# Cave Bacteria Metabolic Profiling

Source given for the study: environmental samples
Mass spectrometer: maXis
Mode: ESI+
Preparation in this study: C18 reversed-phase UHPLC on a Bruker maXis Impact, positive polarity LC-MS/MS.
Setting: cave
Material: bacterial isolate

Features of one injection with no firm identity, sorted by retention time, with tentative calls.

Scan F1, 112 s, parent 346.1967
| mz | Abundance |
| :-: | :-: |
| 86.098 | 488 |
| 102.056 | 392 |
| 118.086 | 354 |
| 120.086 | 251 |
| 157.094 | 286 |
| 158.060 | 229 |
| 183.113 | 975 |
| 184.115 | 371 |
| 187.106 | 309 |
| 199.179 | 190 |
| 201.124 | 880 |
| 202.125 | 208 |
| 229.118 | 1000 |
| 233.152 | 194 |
Likely formula C15H27N3O6 ([M+H]+, ion C15H28N3O6+). A better scan would help confirm this. Estimated probability 0.85.
Candidates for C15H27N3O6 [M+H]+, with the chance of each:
  Glu-Val-Val, CC(C)C(NC(=O)C(NC(=O)C(N)CCC(=O)O)C(C)C)C(=O)O, p=0.30
  none of these, p=0.70
Peak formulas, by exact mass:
  86.098 C5H12N+
  102.056 C4H8NO2+
  118.086 C5H12NO2+
  158.060 C10H8NO+
  183.113 C9H15N2O2+
  187.106 C8H15N2O3+
  199.179 C11H23N2O+
  201.124 C9H17N2O3+
  229.118 C10H17N2O4+
  233.152 C10H21N2O4+

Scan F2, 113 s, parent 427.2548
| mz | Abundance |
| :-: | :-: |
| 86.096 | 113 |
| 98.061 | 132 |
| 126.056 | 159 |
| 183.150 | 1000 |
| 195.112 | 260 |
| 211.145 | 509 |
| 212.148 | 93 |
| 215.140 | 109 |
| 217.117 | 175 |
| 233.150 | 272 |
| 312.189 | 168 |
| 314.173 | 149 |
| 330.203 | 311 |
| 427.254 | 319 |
Likely formula C20H34N4O6 ([M+H]+, ion C20H35N4O6+). A better scan would help confirm this. Estimated probability 0.80.
Peak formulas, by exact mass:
  86.096 C5H12N+
  98.061 C5H8NO+
  126.056 C6H8NO2+
  183.150 C10H19N2O+
  195.112 C10H15N2O2+
  211.145 C11H19N2O2+
  215.140 C10H19N2O3+
  217.117 C9H17N2O4+
  233.150 C10H21N2O4+
  312.189 C15H26N3O4+
  330.203 C15H28N3O5+
  427.254 C20H35N4O6+ (precursor)

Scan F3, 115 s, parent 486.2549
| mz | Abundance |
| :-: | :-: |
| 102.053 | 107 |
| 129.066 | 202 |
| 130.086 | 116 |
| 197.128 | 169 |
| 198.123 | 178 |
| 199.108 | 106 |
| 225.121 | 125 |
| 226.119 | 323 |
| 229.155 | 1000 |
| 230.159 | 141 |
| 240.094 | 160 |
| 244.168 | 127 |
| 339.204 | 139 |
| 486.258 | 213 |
Likely formula C21H35N5O8 ([M+H]+, ion C21H36N5O8+). A better scan would help confirm this. Estimated probability 0.91.
Peak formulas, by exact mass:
  129.066 C5H9N2O2+
  130.086 C6H12NO2+
  197.128 C10H17N2O2+
  198.123 C9H16N3O2+
  199.108 C9H15N2O3+
  226.119 C10H16N3O3+
  229.155 C11H21N2O3+
  240.094 C5H14N5O6+
  486.258 C21H36N5O8+ (precursor)

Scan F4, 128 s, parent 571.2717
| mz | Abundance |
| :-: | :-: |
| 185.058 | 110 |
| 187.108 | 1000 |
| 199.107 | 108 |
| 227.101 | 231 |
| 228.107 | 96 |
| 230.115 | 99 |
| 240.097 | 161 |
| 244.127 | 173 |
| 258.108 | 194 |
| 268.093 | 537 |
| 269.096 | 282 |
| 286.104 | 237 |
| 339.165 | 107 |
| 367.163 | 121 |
Likely formula C24H38N6O10 ([M+H]+, ion C24H39N6O10+). A better scan would help confirm this. Estimated probability 0.73.
Peak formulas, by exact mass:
  187.108 C8H15N2O3+
  230.115 C9H16N3O4+
  258.108 C10H16N3O5+
  268.093 C11H14N3O5+
  286.104 C11H16N3O6+

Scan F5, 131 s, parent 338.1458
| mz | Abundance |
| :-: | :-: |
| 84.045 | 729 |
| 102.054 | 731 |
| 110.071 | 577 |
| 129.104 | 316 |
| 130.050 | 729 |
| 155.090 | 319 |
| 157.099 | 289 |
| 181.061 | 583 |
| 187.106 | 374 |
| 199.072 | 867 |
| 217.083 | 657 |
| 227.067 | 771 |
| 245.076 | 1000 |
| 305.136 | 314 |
Small ions: 102.054 C4H8NO2+.

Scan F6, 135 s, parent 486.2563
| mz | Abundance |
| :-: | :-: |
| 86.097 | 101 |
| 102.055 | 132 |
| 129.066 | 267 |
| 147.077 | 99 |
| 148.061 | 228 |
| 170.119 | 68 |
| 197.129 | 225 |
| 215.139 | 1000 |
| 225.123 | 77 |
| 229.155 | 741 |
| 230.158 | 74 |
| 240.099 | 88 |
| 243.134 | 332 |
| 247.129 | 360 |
Likely formula C21H35N5O8 ([M+H]+, ion C21H36N5O8+). A better scan would help confirm this. Estimated probability 0.91.
Peak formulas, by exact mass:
  86.097 C5H12N+
  102.055 C4H8NO2+
  129.066 C5H9N2O2+
  147.077 C5H11N2O3+
  170.119 C9H16NO2+
  197.129 C10H17N2O2+
  215.139 C10H19N2O3+
  225.123 C11H17N2O3+
  229.155 C11H21N2O3+
  240.099 C10H14N3O4+
  243.134 C11H19N2O4+
  247.129 C10H19N2O5+

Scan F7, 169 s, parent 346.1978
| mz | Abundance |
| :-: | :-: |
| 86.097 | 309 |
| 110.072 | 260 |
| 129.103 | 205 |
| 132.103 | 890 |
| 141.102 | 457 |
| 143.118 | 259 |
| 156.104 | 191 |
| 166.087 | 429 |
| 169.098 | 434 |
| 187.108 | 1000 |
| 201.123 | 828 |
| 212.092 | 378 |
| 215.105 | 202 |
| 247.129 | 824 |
Likely formula C15H27N3O6 ([M+H]+, ion C15H28N3O6+). Estimated probability 0.98.
Candidates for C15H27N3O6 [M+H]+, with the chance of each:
  Val-Asp-Leu, CC(C)CC(NC(=O)C(CC(=O)O)NC(=O)C(N)C(C)C)C(=O)O, p=0.11
  none of these, p=0.89
Peak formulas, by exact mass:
  86.097 C5H12N+
  110.072 C5H8N3+
  129.103 C6H13N2O+
  132.103 C6H14NO2+
  141.102 C7H13N2O+
  143.118 C7H15N2O+
  166.087 C9H12NO2+
  169.098 C8H13N2O2+
  187.108 C8H15N2O3+
  201.123 C9H17N2O3+
  212.092 C10H14NO4+
  247.129 C10H19N2O5+

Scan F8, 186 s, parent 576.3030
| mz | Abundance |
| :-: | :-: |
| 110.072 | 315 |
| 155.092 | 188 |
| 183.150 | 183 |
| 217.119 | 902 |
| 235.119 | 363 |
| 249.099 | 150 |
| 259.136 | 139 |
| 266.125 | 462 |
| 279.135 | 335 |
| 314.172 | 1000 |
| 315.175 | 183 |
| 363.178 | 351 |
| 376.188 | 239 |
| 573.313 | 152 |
Ion formula probably C26H43N5NaO8+. Another ion of the same compound would help confirm this. Estimated probability 0.54.
Peak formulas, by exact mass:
  110.072 C5H8N3+
  183.150 C10H19N2O+

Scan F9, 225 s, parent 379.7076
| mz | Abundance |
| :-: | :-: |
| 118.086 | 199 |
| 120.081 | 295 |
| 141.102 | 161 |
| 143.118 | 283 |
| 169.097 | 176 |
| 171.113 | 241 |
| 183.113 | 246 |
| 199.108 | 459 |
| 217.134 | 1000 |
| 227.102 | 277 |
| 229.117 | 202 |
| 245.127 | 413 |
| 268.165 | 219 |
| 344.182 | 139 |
Small ions: 118.086 C5H12NO2+.

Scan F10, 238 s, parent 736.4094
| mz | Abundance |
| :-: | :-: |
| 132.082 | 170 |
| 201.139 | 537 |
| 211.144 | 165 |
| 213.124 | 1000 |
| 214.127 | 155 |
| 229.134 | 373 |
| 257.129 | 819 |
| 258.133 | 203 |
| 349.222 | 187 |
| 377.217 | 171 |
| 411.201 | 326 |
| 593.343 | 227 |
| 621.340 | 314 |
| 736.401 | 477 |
Likely formula C38H53N7O8 ([M+H]+, ion C38H54N7O8+). A better scan would help confirm this. Estimated probability 0.86.
Peak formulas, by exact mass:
  132.082 C9H10N+
  201.139 C13H17N2+
  211.144 C11H19N2O2+
  213.124 C10H17N2O3+
  229.134 C14H17N2O+
  257.129 C15H17N2O2+
  736.401 C38H54N7O8+ (precursor)

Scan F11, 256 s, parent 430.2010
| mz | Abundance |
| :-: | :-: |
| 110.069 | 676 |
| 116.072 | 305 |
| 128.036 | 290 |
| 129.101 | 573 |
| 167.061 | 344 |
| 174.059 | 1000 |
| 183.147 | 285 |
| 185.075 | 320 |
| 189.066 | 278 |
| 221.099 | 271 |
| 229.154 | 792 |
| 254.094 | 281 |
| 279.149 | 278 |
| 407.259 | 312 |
Ion formula probably C19H32N3O6S+. Class: Carboxylic acids and derivatives. A better scan would help confirm this. Estimated probability 0.72.
Peak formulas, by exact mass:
  116.072 C5H10NO2+
  128.036 C5H6NO3+
  129.101 C6H13N2O+
  167.061 C11H7N2+
  174.059 C7H12NO2S+
  183.147 C10H19N2O+
  189.066 C10H9N2O2+
  221.099 C13H17OS+
  229.154 C11H21N2O3+
  279.149 C18H19N2O+

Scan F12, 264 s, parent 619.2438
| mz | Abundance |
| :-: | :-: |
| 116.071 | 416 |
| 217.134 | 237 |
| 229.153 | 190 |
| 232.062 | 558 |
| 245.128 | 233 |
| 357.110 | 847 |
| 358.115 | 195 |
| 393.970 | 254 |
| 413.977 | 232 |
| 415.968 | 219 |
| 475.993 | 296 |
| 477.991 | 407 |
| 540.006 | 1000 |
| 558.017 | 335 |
Likely formula C29H38N4O9S ([M+H]+, ion C29H39N4O9S+).

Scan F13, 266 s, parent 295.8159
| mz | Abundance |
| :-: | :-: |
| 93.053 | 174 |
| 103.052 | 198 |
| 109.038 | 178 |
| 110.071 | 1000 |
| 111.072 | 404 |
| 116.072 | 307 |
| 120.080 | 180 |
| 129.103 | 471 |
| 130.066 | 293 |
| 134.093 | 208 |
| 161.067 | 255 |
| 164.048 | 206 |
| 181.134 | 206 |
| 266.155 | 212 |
Small ions: 93.053 C3H9O3+.

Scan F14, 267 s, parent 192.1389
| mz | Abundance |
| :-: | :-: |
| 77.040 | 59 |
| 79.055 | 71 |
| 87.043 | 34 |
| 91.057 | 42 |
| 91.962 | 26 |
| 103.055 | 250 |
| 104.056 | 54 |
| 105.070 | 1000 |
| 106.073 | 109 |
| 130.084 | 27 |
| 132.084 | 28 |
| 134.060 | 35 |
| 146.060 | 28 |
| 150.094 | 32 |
The ion is C12H18NO+. A better scan would help confirm this. Estimated probability 0.98.
Peak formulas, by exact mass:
  77.040 C6H5+
  79.055 C6H7+
  103.055 C8H7+
  105.070 C8H9+

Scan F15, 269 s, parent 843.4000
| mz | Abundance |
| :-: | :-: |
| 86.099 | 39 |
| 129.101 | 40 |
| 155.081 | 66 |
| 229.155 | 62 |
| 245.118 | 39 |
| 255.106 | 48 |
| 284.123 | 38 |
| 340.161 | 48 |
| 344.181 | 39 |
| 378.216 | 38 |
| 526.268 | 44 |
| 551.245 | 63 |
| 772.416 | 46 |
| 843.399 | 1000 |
Ion formula probably C41H56N8NaO10+. Another ion of the same compound would help confirm this. Estimated probability 0.73.
Peak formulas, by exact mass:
  129.101 C6H13N2O+
  843.399 C41H56N8NaO10+ (precursor)
